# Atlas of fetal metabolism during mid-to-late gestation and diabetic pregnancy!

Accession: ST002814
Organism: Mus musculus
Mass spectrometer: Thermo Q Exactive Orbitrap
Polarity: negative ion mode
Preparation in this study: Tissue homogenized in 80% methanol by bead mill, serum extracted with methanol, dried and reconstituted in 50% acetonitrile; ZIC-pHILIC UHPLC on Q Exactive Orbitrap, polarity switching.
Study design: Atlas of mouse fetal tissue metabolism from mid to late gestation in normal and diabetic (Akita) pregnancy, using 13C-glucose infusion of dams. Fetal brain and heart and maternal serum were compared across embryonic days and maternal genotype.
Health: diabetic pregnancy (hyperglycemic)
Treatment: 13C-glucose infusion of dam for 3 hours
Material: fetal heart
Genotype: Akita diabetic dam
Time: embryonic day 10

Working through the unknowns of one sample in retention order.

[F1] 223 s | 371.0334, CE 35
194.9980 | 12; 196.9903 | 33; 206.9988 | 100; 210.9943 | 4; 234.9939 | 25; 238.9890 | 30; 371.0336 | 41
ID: Ion C17H11N2O6S-, likely [M-H]- of C17H12N2O6S; structure open.

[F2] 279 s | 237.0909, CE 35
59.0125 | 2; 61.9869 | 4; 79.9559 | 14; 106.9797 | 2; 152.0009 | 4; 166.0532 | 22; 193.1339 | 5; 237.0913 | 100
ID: Best ion formula, uncertain: C8H17N2O4S-.

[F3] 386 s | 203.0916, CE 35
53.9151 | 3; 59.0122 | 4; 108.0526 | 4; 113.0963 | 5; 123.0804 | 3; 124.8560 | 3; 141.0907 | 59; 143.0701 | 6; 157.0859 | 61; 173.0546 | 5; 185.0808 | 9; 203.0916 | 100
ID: Mass differences fit H2O to 185.0808, CH2O2 to 157.0859. No formula scored well. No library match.
